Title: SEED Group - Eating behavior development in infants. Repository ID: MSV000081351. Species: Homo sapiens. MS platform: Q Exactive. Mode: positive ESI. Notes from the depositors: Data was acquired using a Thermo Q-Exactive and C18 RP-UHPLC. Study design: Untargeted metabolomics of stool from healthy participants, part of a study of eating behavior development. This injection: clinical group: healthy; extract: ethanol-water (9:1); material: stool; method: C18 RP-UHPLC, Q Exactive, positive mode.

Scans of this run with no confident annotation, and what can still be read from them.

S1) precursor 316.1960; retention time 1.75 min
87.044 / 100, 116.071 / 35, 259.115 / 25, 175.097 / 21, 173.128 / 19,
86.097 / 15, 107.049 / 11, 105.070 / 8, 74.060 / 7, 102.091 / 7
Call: Fragments with one fitting formula: 173.128 C8H17N2O2+, 116.071 C5H10NO2+, 107.049 C7H7O+, 105.070 C8H9+, 102.091 C5H12NO+, 87.044 C4H7O2+, 86.097 C5H12N+, 74.060 C3H8NO+.

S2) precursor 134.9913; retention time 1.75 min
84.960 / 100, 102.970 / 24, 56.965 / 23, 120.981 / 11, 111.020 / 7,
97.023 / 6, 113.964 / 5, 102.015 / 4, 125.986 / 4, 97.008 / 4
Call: Reads as inorganic or metal-containing ion. A better scan would help confirm this. (p = 0.78)

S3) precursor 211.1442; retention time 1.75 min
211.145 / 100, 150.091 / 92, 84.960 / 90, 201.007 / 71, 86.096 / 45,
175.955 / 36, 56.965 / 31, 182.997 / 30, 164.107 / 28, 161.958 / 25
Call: C11H19N2O2+; most likely C11H15NO2 as [M+NH4]+. No structure assigned.

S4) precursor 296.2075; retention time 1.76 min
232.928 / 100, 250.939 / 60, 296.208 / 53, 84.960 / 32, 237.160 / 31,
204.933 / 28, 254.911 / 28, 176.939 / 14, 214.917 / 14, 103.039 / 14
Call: Reads as inorganic or metal-containing ion. (p = 0.80)

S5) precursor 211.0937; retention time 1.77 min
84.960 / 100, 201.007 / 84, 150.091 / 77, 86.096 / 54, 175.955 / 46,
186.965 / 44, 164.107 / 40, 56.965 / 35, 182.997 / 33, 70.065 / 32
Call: Not annotated.

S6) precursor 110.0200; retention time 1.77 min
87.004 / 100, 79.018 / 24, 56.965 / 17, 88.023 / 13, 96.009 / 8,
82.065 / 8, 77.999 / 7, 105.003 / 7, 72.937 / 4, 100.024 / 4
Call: Probably not a sample metabolite as such: magnesium adduct ion, MgC2H4N3O+. A better scan would help confirm this. (p = 0.89)

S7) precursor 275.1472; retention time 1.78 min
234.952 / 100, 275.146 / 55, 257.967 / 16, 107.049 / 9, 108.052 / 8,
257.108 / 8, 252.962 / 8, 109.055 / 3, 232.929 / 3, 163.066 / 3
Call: Reads as inorganic or metal-containing ion. (p = 0.80)

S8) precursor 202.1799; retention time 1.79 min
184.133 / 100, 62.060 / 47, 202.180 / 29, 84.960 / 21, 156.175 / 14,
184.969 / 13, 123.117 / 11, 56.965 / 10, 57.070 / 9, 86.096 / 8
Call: C11H24NO2+; most likely C11H23NO2 as [M+H]+. No structure assigned. Much of the strong signal is not assigned to this ion.

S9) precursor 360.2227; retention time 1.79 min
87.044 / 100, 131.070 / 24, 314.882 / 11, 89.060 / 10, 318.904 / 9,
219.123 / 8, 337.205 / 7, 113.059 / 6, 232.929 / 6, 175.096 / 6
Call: Fragments with one fitting formula: 131.070 C6H11O3+, 113.059 C6H9O2+, 89.060 C4H9O2+, 87.044 C4H7O2+.

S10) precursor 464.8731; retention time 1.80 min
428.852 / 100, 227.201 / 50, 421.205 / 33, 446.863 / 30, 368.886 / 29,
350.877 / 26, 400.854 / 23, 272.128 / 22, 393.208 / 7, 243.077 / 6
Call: Reads as inorganic or metal-containing ion. (p = 0.80)

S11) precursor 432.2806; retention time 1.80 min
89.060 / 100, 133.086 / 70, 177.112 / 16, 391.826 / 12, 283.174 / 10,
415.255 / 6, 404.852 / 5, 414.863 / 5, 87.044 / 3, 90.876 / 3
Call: Likely Nonaethylene glycol, OCCOCCOCCOCCOCCOCCOCCOCCOCCO (C18H38O10, [M+NH4]+). Class: Organooxygen compounds. (p = 0.86).
Peak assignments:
  m/z 89.060 C4H9O2+
  m/z 177.112 C8H17O4+
  m/z 283.174 C12H27O7+
  m/z 415.255 C18H39O10+ (loss of NH3)
Structure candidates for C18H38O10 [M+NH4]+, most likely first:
  Nonaethylene glycol, OCCOCCOCCOCCOCCOCCOCCOCCOCCO, p=86%
  other, p=14%

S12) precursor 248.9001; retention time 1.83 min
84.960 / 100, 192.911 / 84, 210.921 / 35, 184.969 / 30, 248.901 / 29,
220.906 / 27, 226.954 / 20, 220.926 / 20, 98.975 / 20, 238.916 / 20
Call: Reads as inorganic or metal-containing ion. (p = 0.80)

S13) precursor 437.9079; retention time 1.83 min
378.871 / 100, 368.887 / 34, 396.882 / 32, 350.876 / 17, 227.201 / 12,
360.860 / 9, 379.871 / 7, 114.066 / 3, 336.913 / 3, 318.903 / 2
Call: Reads as inorganic or metal-containing ion. (p = 0.80)

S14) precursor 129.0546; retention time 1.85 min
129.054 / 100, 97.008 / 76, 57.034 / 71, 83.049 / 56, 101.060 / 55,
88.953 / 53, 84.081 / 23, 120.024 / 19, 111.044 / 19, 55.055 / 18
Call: Neutral losses: H2O to 111.044, CO to 101.060, CH2O2 to 83.049, C2H2O3 to 55.055. Fragments with one fitting formula: 111.044 C6H7O2+, 101.060 C5H9O2+, 83.049 C5H7O+, 57.034 C3H5O+, 55.055 C4H7+.

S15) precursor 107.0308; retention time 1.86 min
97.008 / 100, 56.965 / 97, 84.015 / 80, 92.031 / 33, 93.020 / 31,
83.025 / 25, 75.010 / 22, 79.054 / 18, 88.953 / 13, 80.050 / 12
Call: No confident match or formula.

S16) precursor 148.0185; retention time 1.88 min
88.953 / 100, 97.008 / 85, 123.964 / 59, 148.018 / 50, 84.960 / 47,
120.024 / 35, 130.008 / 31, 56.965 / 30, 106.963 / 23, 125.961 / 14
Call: Neutral losses: H2O to 130.008, CO to 120.024.

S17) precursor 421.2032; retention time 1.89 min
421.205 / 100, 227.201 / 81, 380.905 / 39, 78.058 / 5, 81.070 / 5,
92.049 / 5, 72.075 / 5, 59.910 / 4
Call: Ion formula probably C24H26FN4O2+. A better scan would help confirm this.

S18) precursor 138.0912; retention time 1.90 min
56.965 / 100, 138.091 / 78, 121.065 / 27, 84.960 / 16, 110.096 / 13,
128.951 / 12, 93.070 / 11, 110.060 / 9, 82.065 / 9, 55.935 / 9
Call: C8H12NO+; most likely C8H11NO as [M+H]+. No structure assigned.

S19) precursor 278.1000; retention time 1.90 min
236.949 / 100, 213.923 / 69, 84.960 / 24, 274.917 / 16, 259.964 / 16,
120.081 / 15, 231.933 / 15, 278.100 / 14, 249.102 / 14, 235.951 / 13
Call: Fragments with one fitting formula: 120.081 C8H10N+.

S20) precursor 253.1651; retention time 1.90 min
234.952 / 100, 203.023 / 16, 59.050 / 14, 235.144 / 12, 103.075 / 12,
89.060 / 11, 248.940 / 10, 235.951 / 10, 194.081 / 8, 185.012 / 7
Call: The ion is C11H25O6+. Much of the strong signal is not assigned to this ion.

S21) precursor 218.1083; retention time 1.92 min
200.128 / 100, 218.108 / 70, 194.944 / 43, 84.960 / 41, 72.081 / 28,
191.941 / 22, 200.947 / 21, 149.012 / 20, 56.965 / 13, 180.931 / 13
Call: Not annotated.

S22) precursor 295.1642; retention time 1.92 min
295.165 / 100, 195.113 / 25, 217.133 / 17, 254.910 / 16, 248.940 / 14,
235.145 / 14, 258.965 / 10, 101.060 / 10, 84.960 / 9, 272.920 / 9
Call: [M+H]+ of C15H22N2O4; a weak lead is H-Tyr-Leu-OH, CC(C)CC(NC(=O)C(N)Cc1ccc(O)cc1)C(=O)O or something close to it. A better scan would help confirm this. (p = 0.51).
Peak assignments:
  m/z 101.060 C5H9O2+
  m/z 195.113 C10H15N2O2+
  m/z 217.133 C13H17N2O+ (loss of C2H6O3)
  m/z 295.165 C15H23N2O4+ (precursor)
Structure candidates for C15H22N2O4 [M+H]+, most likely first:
  H-Tyr-Leu-OH, CC(C)CC(NC(=O)C(N)Cc1ccc(O)cc1)C(=O)O, p=7%
  H-Tyr-Ile-OH, CCC(C)C(NC(=O)C(N)Cc1ccc(O)cc1)C(=O)O, p=5%
  CCCCC(NC(=O)C(N)Cc1ccc(O)cc1)C(=O)O, p=4%
  COC(=O)C(NC(=O)C(N)Cc1ccc(O)cc1)C(C)C (in silico), p=3%
  other, p=81%

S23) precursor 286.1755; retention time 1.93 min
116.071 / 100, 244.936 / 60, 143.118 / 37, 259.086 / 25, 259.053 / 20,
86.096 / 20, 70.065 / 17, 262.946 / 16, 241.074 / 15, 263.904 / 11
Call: C13H24N3O4+; most likely C13H23N3O4 as [M+H]+. No structure assigned. Class: Carboxylic acids and derivatives. (p = 0.85).
Peak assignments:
  m/z 70.065 C4H8N+
  m/z 86.096 C5H12N+
  m/z 116.071 C5H10NO2+
  m/z 143.118 C7H15N2O+
Structure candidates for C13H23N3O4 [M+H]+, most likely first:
  CC(C)CC(N)C(=O)NCC(=O)N1CCCC1C(=O)O, p=20%
  Gly-Leu-Pro, CC(C)CC(NC(=O)CN)C(=O)N1CCCC1C(=O)O, p=12%
  Gly-Ile-Pro, CCC(C)C(NC(=O)CN)C(=O)N1CCCC1C(=O)O, p=10%
  Ile-Gly-Pro, CCC(C)C(N)C(=O)NCC(=O)N1CCCC1C(=O)O, p=8%
  Ala-Val-Pro, CC(N)C(=O)NC(C(=O)N1CCCC1C(=O)O)C(C)C, p=7%
  other, p=43%

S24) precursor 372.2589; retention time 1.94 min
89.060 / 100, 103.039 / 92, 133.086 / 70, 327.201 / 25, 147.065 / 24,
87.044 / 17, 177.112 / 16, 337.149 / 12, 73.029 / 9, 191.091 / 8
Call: C16H38NO8+; most likely C16H34O8 as [M+NH4]+. No structure assigned. (p = 0.83).
Peak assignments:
  m/z 73.029 C3H5O2+
  m/z 87.044 C4H7O2+
  m/z 89.060 C4H9O2+
  m/z 103.039 C4H7O3+
  m/z 147.065 C6H11O4+
  m/z 177.112 C8H17O4+
  m/z 191.091 C8H15O5+
  m/z 327.201 C14H31O8+ (loss of C2H7N)
Structure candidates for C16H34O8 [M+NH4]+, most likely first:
  CCOCCOCCOCCOCCOCCOCCOCCO, p=13%
  other, p=87%

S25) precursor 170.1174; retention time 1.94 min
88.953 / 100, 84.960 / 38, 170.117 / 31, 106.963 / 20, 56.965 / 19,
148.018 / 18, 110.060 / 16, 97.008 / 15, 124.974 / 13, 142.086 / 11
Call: Ion formula probably C9H16NO2+. Much of the strong signal is not assigned to this ion.

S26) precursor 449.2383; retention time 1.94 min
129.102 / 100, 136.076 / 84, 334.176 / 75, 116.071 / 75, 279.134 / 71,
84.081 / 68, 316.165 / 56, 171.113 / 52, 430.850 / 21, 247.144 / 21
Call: Ion formula probably C22H33N4O6+. (p = 0.89).
Peak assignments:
  m/z 84.081 C5H10N+
  m/z 116.071 C5H10NO2+
  m/z 129.102 C6H13N2O+
  m/z 136.076 C8H10NO+
  m/z 171.113 C8H15N2O2+
  m/z 247.144 C14H19N2O2+
  m/z 279.134 C14H19N2O4+
  m/z 316.165 C17H22N3O3+
  m/z 334.176 C17H24N3O4+
Structure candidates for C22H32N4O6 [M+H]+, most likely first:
  CC(=O)NC(CCCCN)C(=O)NC(Cc1ccc(O)cc1)C(=O)N1CCCC1C(=O)O (in silico), p=8%
  CC(=O)NCCCCC(N)C(=O)NC(Cc1ccc(O)cc1)C(=O)N1CCCC1C(=O)O (in silico), p=5%
  other, p=87%

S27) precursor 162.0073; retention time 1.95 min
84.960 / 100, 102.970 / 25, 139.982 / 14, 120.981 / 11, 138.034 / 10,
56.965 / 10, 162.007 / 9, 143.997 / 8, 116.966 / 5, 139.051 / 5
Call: Reads as metal adduct ion. (p = 0.64)

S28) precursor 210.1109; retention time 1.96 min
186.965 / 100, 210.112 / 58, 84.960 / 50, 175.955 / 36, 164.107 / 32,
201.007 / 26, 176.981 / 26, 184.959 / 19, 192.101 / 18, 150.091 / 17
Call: Neutral losses: H2O to 192.101. Fragments with one fitting formula: 164.107 C10H14NO+, 150.091 C9H12NO+.

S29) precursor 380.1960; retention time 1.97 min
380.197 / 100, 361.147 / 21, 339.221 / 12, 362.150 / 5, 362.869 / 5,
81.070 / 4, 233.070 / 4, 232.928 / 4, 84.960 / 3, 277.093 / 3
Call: Fragments with one fitting formula: 81.070 C6H9+.

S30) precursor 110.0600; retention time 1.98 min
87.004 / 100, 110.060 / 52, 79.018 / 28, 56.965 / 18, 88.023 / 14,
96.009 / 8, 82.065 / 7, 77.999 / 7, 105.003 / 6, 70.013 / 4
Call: The ion is C6H8NO+. Possibly formed in the source. Much of the strong signal is not assigned to this ion.
